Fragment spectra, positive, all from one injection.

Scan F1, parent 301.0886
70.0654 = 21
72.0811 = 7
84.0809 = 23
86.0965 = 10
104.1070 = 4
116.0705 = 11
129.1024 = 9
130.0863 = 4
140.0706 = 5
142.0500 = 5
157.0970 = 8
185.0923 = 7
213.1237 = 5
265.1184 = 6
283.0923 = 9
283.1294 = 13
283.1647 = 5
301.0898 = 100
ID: Small ions: 86.0965 C5H12N+, 84.0809 C5H10N+, 72.0811 C4H10N+, 70.0654 C4H8N+. No confident formula. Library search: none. Eluted at 20 s.

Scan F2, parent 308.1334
72.0811 = 8 [C4H10N+]
84.0809 = 13 [C5H10N+]
96.0444 = 11 [C5H6NO+]
100.0757 = 14 [C5H10NO+]
101.0598 = 12 [C5H9O2+]
111.0441 = 33 [C6H7O2+]
112.0758 = 13 [C6H10NO+]
136.0761 = 6 [C8H10NO+]
150.0915 = 10 [C9H12NO+]
178.0863 = 10 [C10H12NO2+]
196.0969 = 28 [C10H14NO3+]
226.1067 = 6 [C11H16NO4+]
244.1178 = 14 [C11H18NO5+]
254.1022 = 11 [C12H16NO5+]
262.1281 = 7 [C11H20NO6+]
272.1129 = 52 [C12H18NO6+]
290.1234 = 100 [C12H20NO7+]
308.1340 = 48 [C12H22NO8+ precursor]
ID: C12H22NO8+; most likely C12H21NO8 as [M+H]+. No structure assigned. A better scan would help confirm this. Confidence 0.81. Eluted at 22 s.

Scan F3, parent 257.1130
70.0654 = 8 [C4H8N+]
72.0811 = 8 [C4H10N+]
82.0654 = 8 [C5H8N+]
84.0810 = 30 [C5H10N+]
86.0966 = 15 [C5H12N+]
108.0444 = 8 [C6H6NO+]
125.0709 = 20 [C6H9N2O+]
128.0529 = 55
165.1025 = 16 [C9H13N2O+]
181.0972 = 15 [C9H13N2O2+]
193.0973 = 10 [C10H13N2O2+]
221.0932 = 13
221.1278 = 9
225.1234 = 11
239.1027 = 30 [C11H15N2O4+]
239.1391 = 22
240.0872 = 20 [C11H14NO5+]
257.1134 = 100 [C11H17N2O5+ precursor]
ID: C11H17N2O5+; most likely C11H16N2O5 as [M+H]+. No structure assigned. Confidence 0.72. Eluted at 23 s.
Ranked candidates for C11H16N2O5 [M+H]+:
1-(beta-Ribofuranosyl)-1,4-dihydronicotinamide, NC(=O)C1=CN(C2OC(CO)C(O)C2O)C=CC1: 44%
NC(=O)CCC(NCc1ccc(CO)o1)C(=O)O: 5%
something else: 51%

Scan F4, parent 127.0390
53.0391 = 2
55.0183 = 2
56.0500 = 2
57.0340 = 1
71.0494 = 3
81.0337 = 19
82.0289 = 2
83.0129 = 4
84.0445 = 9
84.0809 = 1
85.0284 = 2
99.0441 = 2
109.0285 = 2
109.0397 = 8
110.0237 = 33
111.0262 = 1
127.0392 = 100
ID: Ion formula C6H7O3+; adduct and structure open. Eluted at 23 s.

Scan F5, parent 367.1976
70.0655 = 100 [C4H8N+]
84.0808 = 7 [C5H10N+]
86.0965 = 6 [C5H12N+]
98.0601 = 20 [C5H8NO+]
116.0707 = 8 [C5H10NO2+]
126.0550 = 23 [C6H8NO2+]
127.0866 = 84 [C6H11N2O+]
155.0816 = 70 [C7H11N2O2+]
167.1181 = 6 [C9H15N2O+]
173.0922 = 35 [C7H13N2O3+]
195.1127 = 10 [C10H15N2O2+]
213.1235 = 46 [C10H17N2O3+]
252.1345 = 16 [C12H18N3O3+]
270.1446 = 31 [C12H20N3O4+]
367.1975 = 24 [C17H27N4O5+ precursor]
ID: [M+H]+ of C17H26N4O5; a weak lead is NCC(=O)N1CCCC1C(=O)N1CCCC1C(=O)N1CCCC1C(=O)O or something close to it. Likely class: Polypeptides. Confidence 0.61. Eluted at 24 s.
Ranked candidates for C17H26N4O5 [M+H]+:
NCC(=O)N1CCCC1C(=O)N1CCCC1C(=O)N1CCCC1C(=O)O: 61%
O=C(O)C1CCCN1C(=O)CNC(=O)C1CCCN1C(=O)C1CCCN1 (in silico): 3%
something else: 36%

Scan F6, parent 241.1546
58.0656 = 4 [C3H8N+]
70.0655 = 3 [C4H8N+]
72.0811 = 6 [C4H10N+]
84.0810 = 7 [C5H10N+]
86.0967 = 2 [C5H12N+]
100.0759 = 2 [C5H10NO+]
101.0599 = 3 [C5H9O2+]
123.0553 = 4 [C6H7N2O+]
124.0398 = 3 [C6H6NO2+]
128.1071 = 3 [C7H14NO+]
181.0976 = 3 [C9H13N2O2+]
195.1127 = 3 [C10H15N2O2+]
196.0968 = 2 [C10H14NO3+]
205.0973 = 2
223.1083 = 11
223.1427 = 3
224.0920 = 7
241.1549 = 100 [C12H21N2O3+ precursor]
ID: Ion formula probably C12H21N2O3+. Another ion of the same compound would help confirm this. Confidence 0.89. Eluted at 24 s.

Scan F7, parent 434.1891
70.0655 = 8 [C4H8N+]
72.0811 = 20 [C4H10N+]
84.0809 = 4 [C5H10N+]
112.0394 = 4 [C5H6NO2+]
112.1122 = 5 [C7H14N+]
127.0866 = 17 [C6H11N2O+]
169.0973 = 43 [C8H13N2O2+]
183.1128 = 4 [C9H15N2O2+]
201.0693 = 26
235.0571 = 5
240.1708 = 4 [C12H22N3O2+]
257.1971 = 5 [C12H25N4O2+]
272.1421 = 5 [C12H22N3O2S+]
306.1300 = 6 [C12H24N3O2S2+]
323.1571 = 12 [C12H27N4O2S2+]
392.1788 = 5 [C15H30N5O3S2+]
416.1790 = 7 [C17H30N5O3S2+]
434.1892 = 100 [C17H32N5O4S2+ precursor]
ID: C17H32N5O4S2+; most likely C17H31N5O4S2 as [M+H]+. No structure assigned. Likely class: Carboxylic acids and derivatives. Confidence 0.87. Eluted at 24 s.

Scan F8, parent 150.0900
53.0391 = 2 [C4H5+]
56.0500 = 2 [C3H6N+]
56.9653 = 2
67.0546 = 8 [C5H7+]
79.0544 = 3 [C6H7+]
81.0337 = 2 [C5H5O+]
94.0652 = 28 [C6H8N+]
95.0492 = 4 [C6H7O+]
105.0702 = 3 [C8H9+]
106.0652 = 8 [C7H8N+]
108.0809 = 4 [C7H10N+]
121.0649 = 2 [C8H9O+]
122.0193 = 2
122.0601 = 22 [C7H8NO+]
122.0962 = 3 [C8H12N+]
123.0440 = 4
123.0805 = 2 [C8H11O+]
150.0914 = 100 [C9H12NO+ precursor]
ID: C9H12NO+; most likely C9H11NO as [M+H]+. No structure assigned. Confidence 0.83. Eluted at 26 s.

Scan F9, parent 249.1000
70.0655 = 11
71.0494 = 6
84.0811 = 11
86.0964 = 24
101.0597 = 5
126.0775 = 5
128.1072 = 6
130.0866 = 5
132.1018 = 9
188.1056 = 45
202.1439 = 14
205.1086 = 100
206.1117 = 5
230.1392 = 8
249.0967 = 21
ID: Small ions: 132.1018 C6H14NO2+, 130.0866 C6H12NO2+, 128.1072 C7H14NO+, 86.0964 C5H12N+, 84.0811 C5H10N+, 71.0494 C4H7O+, 70.0655 C4H8N+. No confident formula. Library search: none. Eluted at 26 s.

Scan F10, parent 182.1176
83.0605 = 4
84.0809 = 8 [C5H10N+]
86.0966 = 10 [C5H12N+]
111.0441 = 4 [C6H7O2+]
119.0490 = 5 [C8H7O+]
123.0442 = 10 [C7H7O2+]
123.0915 = 13
136.0758 = 29 [C8H10NO+]
136.1119 = 5 [C9H14N+]
137.0598 = 5 [C8H9O2+]
147.0442 = 5
147.0806 = 7 [C10H11O+]
164.0706 = 11
164.1071 = 44 [C10H14NO+]
165.0547 = 11
165.0904 = 11 [C10H13O2+]
165.1023 = 29
182.1174 = 100 [C10H16NO2+ precursor]
ID: [M+H]+ of C10H15NO2; best candidate, uncertain: Etilefrine, CCNCC(O)c1cccc(O)c1. Confidence 0.58. Eluted at 27 s.
Ranked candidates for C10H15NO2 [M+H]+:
Etilefrine, CCNCC(O)c1cccc(O)c1: 58%
6-hydroxy-1-azaspiro[4.6]undec-3-en-2-one, O=C1C=CC2(CCCCCC2O)N1: 6%
something else: 36%

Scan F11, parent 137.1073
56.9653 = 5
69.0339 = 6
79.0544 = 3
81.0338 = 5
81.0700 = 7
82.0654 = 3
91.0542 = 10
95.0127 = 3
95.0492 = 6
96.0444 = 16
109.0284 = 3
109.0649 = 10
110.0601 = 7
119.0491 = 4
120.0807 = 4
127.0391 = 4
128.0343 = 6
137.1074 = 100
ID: C8H13N2+; most likely C8H12N2 as [M+H]+. No structure assigned. Eluted at 27 s.

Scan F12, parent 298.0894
70.0655 = 19 [C4H8N+]
72.0811 = 13 [C4H10N+]
82.0653 = 4 [C5H8N+]
83.0493 = 4 [C5H7O+]
84.0810 = 26 [C5H10N+]
86.0966 = 19 [C5H12N+]
101.0598 = 12 [C5H9O2+]
112.1122 = 11 [C7H14N+]
113.0211 = 7 [C3H6NaO3+]
129.1021 = 4
129.1390 = 8
136.0759 = 11 [C8H10NO+]
195.1132 = 4
208.0577 = 16 [C8H11NNaO4+]
226.0684 = 34 [C8H13NNaO5+]
280.1636 = 4
281.1497 = 7
298.0902 = 100 [C11H17NNaO7+ precursor]
ID: C11H17NNaO7+; most likely C11H17NO7 as [M+Na]+. No structure assigned. A better scan would help confirm this. Confidence 0.92. Eluted at 28 s.
Ranked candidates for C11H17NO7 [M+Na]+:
CC(O)=NC1C2OCC(O2)C(O)C1OC(C)C(=O)O: 43%
CC(=O)NC1C2COC(O2)C(O)C1OC(C)C(=O)O: 4%
something else: 53%

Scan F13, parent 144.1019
56.0500 = 9 [C3H6N+]
70.0655 = 24 [C4H8N+]
72.0447 = 39 [C3H6NO+]
73.0525 = 31
74.0603 = 10 [C3H8NO+]
84.0810 = 25 [C5H10N+]
84.9598 = 19
86.0966 = 40 [C5H12N+]
98.0602 = 22 [C5H8NO+]
98.0965 = 52 [C6H12N+]
99.0442 = 8 [C5H7O2+]
103.0543 = 16
108.0808 = 10 [C7H10N+]
116.1069 = 11 [C6H14NO+]
122.0193 = 57
126.0914 = 46 [C7H12NO+]
128.1069 = 19
144.1020 = 100 [C7H14NO2+ precursor]
ID: Ion formula C7H14NO2+; adduct and structure open. Confidence 0.96. Eluted at 29 s.

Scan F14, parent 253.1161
70.0654 = 12 [C4H8N+]
72.0810 = 5 [C4H10N+]
84.0808 = 10 [C5H10N+]
86.0965 = 15 [C5H12N+]
101.0599 = 6 [C5H9O2+]
108.0444 = 6 [C6H6NO+]
120.0808 = 24 [C8H10N+]
127.0867 = 7 [C6H11N2O+]
128.1071 = 7 [C7H14NO+]
145.1334 = 15 [C7H17N2O+]
153.1024 = 6 [C8H13N2O+]
165.1001 = 27 [C7H14N2NaO+]
166.0836 = 8 [C7H13NNaO2+]
173.0122 = 6
195.1132 = 8 [C10H15N2O2+]
235.1080 = 16
235.1458 = 5
253.1169 = 100 [C10H18N2NaO4+ precursor]
ID: Ion formula probably C10H18N2NaO4+. A better scan would help confirm this. Confidence 0.82. Eluted at 30 s.

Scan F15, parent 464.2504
70.0655 = 100 [C4H8N+]
86.0966 = 4
98.0601 = 52 [C5H8NO+]
126.0550 = 50 [C6H8NO2+]
127.0866 = 19 [C6H11N2O+]
155.0815 = 18 [C7H11N2O2+]
167.1188 = 10 [C9H15N2O+]
173.0924 = 75 [C7H13N2O3+]
195.1127 = 22 [C10H15N2O2+]
213.1239 = 6 [C10H17N2O3+]
252.1340 = 3
270.1447 = 78 [C12H20N3O4+]
271.1466 = 5
310.1744 = 7
367.1971 = 27 [C17H27N4O5+]
464.2527 = 23 [C22H34N5O6+ precursor]
ID: [M+H]+ of C22H33N5O6; probably O=C(O)CNC(=O)C1CCCN1C(=O)C1CCCN1C(=O)C1CCCN1C(=O)C1CCCN1 or a near isomer. Likely class: Polypeptides. Confidence 0.74. Eluted at 30 s.
Ranked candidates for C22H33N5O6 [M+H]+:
O=C(O)CNC(=O)C1CCCN1C(=O)C1CCCN1C(=O)C1CCCN1C(=O)C1CCCN1: 74%
something else: 26%

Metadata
Source: Homo sapiens
Acquired on: Q Exactive
Study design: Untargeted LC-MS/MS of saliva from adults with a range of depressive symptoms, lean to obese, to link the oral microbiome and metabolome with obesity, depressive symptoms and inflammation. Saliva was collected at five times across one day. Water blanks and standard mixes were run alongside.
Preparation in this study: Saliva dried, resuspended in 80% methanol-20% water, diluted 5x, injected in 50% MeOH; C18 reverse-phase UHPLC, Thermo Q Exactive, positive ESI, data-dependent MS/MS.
Extract: 80% methanol
Material: saliva
Time: waking
Dataset: SEED - Saliva Dataset
